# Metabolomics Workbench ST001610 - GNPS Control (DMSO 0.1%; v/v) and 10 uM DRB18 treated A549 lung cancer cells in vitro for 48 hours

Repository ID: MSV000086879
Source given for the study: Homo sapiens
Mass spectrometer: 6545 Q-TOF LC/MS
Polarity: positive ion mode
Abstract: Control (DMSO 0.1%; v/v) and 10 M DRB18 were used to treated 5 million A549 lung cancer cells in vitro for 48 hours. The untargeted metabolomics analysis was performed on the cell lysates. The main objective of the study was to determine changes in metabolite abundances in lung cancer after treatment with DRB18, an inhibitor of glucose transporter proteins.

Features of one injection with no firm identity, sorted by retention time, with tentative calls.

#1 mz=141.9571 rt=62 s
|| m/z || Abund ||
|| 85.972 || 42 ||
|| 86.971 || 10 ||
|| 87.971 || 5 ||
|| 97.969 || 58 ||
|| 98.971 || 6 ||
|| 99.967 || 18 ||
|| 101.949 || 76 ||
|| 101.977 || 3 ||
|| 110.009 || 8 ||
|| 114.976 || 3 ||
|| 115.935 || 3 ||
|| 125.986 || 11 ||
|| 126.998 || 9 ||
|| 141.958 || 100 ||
Reads as inorganic or metal-containing ion. (p = 0.80)

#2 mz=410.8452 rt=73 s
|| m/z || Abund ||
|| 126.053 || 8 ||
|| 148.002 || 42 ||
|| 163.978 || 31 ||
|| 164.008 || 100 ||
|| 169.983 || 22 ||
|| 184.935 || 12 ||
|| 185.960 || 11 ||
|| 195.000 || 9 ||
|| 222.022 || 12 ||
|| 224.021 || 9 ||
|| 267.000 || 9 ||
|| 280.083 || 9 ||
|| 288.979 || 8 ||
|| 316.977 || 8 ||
Unknown.

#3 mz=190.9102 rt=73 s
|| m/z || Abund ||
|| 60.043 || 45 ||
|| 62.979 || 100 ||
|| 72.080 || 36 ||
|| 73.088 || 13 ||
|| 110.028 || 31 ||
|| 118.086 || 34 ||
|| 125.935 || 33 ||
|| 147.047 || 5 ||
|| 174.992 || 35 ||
No annotation.
